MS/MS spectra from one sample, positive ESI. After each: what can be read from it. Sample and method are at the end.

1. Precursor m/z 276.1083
strong (>30%): 138.0550 [C7H8NO2+]
medium (5-30%): 84.0442 [C4H6NO+] 96.0443 [C5H6NO+] 98.0599 [C5H8NO+] 109.0282 [C6H5O2+] 126.0548 [C6H8NO2+] 144.0656 [C6H10NO3+]
weak (<5%): 97.0283 [C5H5O2+]
Result: The ion is C11H18NO7+. (p = 1.00). Eluted at 106 s.
Structure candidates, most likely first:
  N-Acetylmuramic Acid, CC(=O)NC1C(O)OC(CO)C(O)C1OC(C)C(=O)O as [M+H-H2O]+ 34%
  CC(O)=NC1C2OCC(O2)C(O)C1OC(C)C(=O)O as [M+H]+ 30%
  something else 36%

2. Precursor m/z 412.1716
strong (>30%): 138.0551 [C7H8NO2+] 140.0708 [C7H10NO2+] 184.0609 [C8H10NO4+] 185.0642 203.1031 [C8H15N2O4+] 228.0874 229.0904
medium (5-30%): 70.0650 [C4H8N+] 74.0599 [C3H8NO+] 84.0444 [C4H6NO+] 136.0759 [C8H10NO+] 139.0587 182.0817 [C9H12NO3+] 231.0987
Result: Ion C18H26N3O8+, likely [M+H]+ of C18H25N3O8; structure open. (p = 0.77). Eluted at 114 s.
Structure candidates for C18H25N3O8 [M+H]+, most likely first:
  Thr-Glu-Tyr, CC(O)C(N)C(=O)NC(CCC(=O)O)C(=O)NC(Cc1ccc(O)cc1)C(=O)O 15%
  Glu-Thr-Tyr, CC(O)C(NC(=O)C(N)CCC(=O)O)C(=O)NC(Cc1ccc(O)cc1)C(=O)O 11%
  something else 74%

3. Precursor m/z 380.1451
strong (>30%): 120.0806 [C8H10N+] 132.0807 [C9H10N+]
medium (5-30%): 88.0391 [C3H6NO2+] 116.0341 [C4H6NO3+] 128.0341 [C5H6NO3+] 134.0447 [C4H8NO4+] 146.0448 [C5H8NO4+] 233.0771 [C8H13N2O6+] 247.1080 [C13H15N2O3+]
weak (<5%): 134.0964 [C9H12N+] 235.1081 [C12H15N2O3+]
Result: Best ion formula, uncertain: C17H22N3O7+. This ion alone may not settle the call. (p = 0.65). Eluted at 108 s.

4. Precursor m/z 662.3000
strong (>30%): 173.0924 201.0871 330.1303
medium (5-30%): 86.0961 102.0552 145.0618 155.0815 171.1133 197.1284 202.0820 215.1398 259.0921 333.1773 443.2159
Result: Fragments with one fitting formula: 155.0815 C7H11N2O2+, 102.0552 C4H8NO2+, 86.0961 C5H12N+. Eluted at 122 s.

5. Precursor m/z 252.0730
strong (>30%): 136.0617 [C5H6N5+] 162.0775 [C7H8N5+ (loss of C2H2O4)] 192.0517 [C7H6N5O2+ (loss of C2H4O2)]
medium (5-30%): 121.0509 [C5H5N4+] 148.0619 [C6H6N5+] 160.0756 188.0567 [C8H6N5O+ (loss of CH2O2 + H2O)] 252.0743 [C9H10N5O4+ (precursor)]
weak (<5%): 84.0443 [C4H6NO+] 85.0282 [C4H5O2+] 94.0648 [C6H8N+] 160.0619 [C7H6N5+ (loss of C2H4O4)] 206.0666 [C8H8N5O2+ (loss of CH2O2)] 234.0623 [C9H8N5O3+ (loss of H2O)]
Result: Tentatively 2-(9H-purin-6-ylamino)butanedioic acid, O=C(O)CC(Nc1ncnc2[nH]cnc12)C(=O)O (C9H9N5O4, [M+H]+). (p = 0.70). Eluted at 109 s.
Structure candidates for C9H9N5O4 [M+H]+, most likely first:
  2-(9H-purin-6-ylamino)butanedioic acid, O=C(O)CC(Nc1ncnc2[nH]cnc12)C(=O)O 70%
  something else 30%

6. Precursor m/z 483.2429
strong (>30%): 253.1161 [C10H18N2NaO4+] 254.1194
medium (5-30%): 165.1001 [C7H14N2NaO+] 208.1631
weak (<5%): 70.0647 [C4H8N+] 327.0781 [C11H16N2NaO8+]
Result: The ion is C20H36N4NaO8+. A better scan would help confirm this. (p = 0.98). Eluted at 102 s.

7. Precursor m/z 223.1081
strong (>30%): 150.0550 [C8H8NO2+ (loss of C3H7NO)]
medium (5-30%): 70.0649 [C4H8N+] 81.0696 [C6H9+] 87.0439 [C4H7O2+] 94.0650 [C6H8N+] 95.0602 [C5H7N2+] 96.0638 116.9654 122.0600 [C7H8NO+] 149.0717 [C8H9N2O+ (loss of C3H6O2)] 149.0909 177.0859 223.1091 [C11H15N2O3+ (precursor)]
weak (<5%): 121.0758 [C7H9N2+]
Result: Ion C11H15N2O3+, likely [M+H]+ of C11H14N2O3; structure open. (p = 0.79). Eluted at 108 s.

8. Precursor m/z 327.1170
strong (>30%): 212.0533 [C7H11NNaO5+]
medium (5-30%): 70.0650 [C4H8N+] 84.0440 [C4H6NO+] 134.0967 [C9H12N+] 152.0704 [C8H10NO2+] 153.1021 [C8H13N2O+] 156.0630 [C5H11NNaO3+] 178.0841 [C8H13NNaO2+] 194.0423 [C7H9NNaO4+] 195.0510 309.1081 327.1174 [C12H20N2NaO7+ (precursor)]
weak (<5%): 124.0753 [C7H10NO+] 198.0764 [C9H12NO4+]
Result: Best ion formula, uncertain: C12H20N2NaO7+. (p = 0.75). Eluted at 110 s.

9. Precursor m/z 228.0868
strong (>30%): 84.0447 [C4H6NO+] 97.0527 98.0604 [C5H8NO+] 108.0813 [C7H10N+] 136.0766 164.0717 182.0826
medium (5-30%): 70.0653 [C4H8N+] 85.0288 [C4H5O2+] 86.0968 96.0447 [C5H6NO+] 122.0608 [C7H8NO+] 210.0776 228.0892
Result: The ion is C10H14NO5+. Likely class: Carboxylic acids and derivatives. (p = 1.00). Eluted at 121 s.

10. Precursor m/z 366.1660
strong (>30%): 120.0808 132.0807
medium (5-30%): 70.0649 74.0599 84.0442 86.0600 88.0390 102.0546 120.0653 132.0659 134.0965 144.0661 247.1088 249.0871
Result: Tentative formulas, best first: C17H24N3O6+ 0.68. Top candidate: [M+H]+ of C17H23N3O6. Under C17H24N3O6+: peaks explained: 249.0871 C12H13N2O4+, 144.0661 C6H10NO3+, 134.0965 C9H12N+, 132.0807 C9H10N+, 132.0659 C5H10NO3+, 120.0808 C8H10N+, 120.0653 C4H10NO3+, 102.0546 C4H8NO2+, 88.0390 C3H6NO2+, 86.0600 C4H8NO+, 84.0442 C4H6NO+, 74.0599 C3H8NO+, 70.0649 C4H8N+. Eluted at 110 s.

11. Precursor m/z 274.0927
strong (>30%): 83.0490 [C5H7O+] 100.0392 [C4H6NO2+] 111.0440 [C6H7O2+] 122.0600 [C7H8NO+] 128.0342 [C5H6NO3+] 164.0706 [C9H10NO2+] 210.0766 [C10H12NO4+ (loss of CH2O2 + H2O)]
medium (5-30%): 67.0541 [C5H7+] 84.0443 [C4H6NO+] 128.0705 [C6H10NO2+] 168.0658 [C8H10NO3+] 182.0814 [C9H12NO3+ (loss of C2H4O4)] 192.0657 [C10H10NO3+ (loss of CH6O4)] 228.0871 [C10H14NO5+ (loss of CH2O2)]
Result: Ion C11H16NO7+, likely [M+H]+ of C11H15NO7; structure open. (p = 0.75). Eluted at 106 s.

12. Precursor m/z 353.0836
strong (>30%): 74.0057 [C2H4NS+] 84.0443 [C4H6NO+] 96.0442 [C5H6NO+] 122.0091 126.0549 [C6H8NO2+]
medium (5-30%): 70.0647 [C4H8N+] 85.0284 [C4H5O2+] 112.0393 [C5H6NO2+] 144.0657 [C6H10NO3+] 152.0712 [C8H10NO2+] 162.0762 [C6H12NO4+] 164.0204 [C5H10NOS2+] 168.0650 [C8H10NO3+] 177.0659 [C9H9N2O2+]
Result: Best ion formula, uncertain: C12H21N2O6S2+. (p = 0.73). Eluted at 115 s.

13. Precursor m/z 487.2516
strong (>30%): 86.0962 [C5H12N+] 223.1081 [C11H15N2O3+] 267.1091 [C11H15N4O4+] 380.1936
medium (5-30%): 124.0757 [C7H10NO+] 139.0503 [C6H7N2O2+] 156.0768 [C6H10N3O2+] 198.0873 [C8H12N3O3+] 221.0560 222.0876 [C10H12N3O3+] 238.0840 250.0825 [C11H12N3O4+] 311.1722 [C16H25NO5+•] 398.2040
Result: Ion C20H35N6O8+, likely [M+NH4]+ of C20H31N5O8; structure open. Likely class: Polypeptides. This ion alone may not settle the call. (p = 0.87). Eluted at 121 s.

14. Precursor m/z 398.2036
strong (>30%): 86.0962 [C5H12N+] 110.0711 [C5H8N3+] 156.0767 [C6H10N3O2+]
weak (<5%): 269.1617
Result: [M+H]+ of C17H27N5O6; a weak lead is CC(C)CC(NC(=O)C(N)CCC(=O)O)C(=O)NC(Cc1cnc[nH]1)C(=O)O or something close to it. (p = 0.51). Eluted at 113 s.

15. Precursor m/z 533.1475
strong (>30%): 96.0441 [C5H6NO+] 126.0547 [C6H8NO2+]
medium (5-30%): 74.0056 [C2H4NS+] 84.0441 [C4H6NO+] 122.0090 144.0656 [C6H10NO3+] 162.0760 [C6H12NO4+] 164.0195 273.1089 [C12H21N2OS2+] 353.0833 [C12H21N2O6S2+]
weak (<5%): 192.0148 [C6H10NO2S2+]
Result: Ion C18H33N2O12S2+, likely [M+H]+ of C18H32N2O12S2; structure open. Likely class: Organooxygen compounds. (p = 0.89). Eluted at 115 s.
Structure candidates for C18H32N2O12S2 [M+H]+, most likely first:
  CSSCC(NC(C)=O)C(=O)NC1C(OC2C(O)C(O)C(O)C(O)C2O)OC(CO)C(O)C1O (in silico) 19%
  something else 81%

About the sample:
Sample origin: Amycolatopsis japonicum
Instrument: Orbitrap ID-X
Preparation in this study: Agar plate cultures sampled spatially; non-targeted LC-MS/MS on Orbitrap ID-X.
Study design: Spatial metabolomics of Amycolatopsis japonicum on agar plates interacting with different soil bacterial strains. The design compares a strain with a deletion of the EDDS biosynthesis gene with a strain of Sp44 as interaction partners, sampled at several positions on the plate.
This injection: setting: agar plate
Project: Spatial Metabolomics of Amycolatopsis japonicum and different soil strain interactions
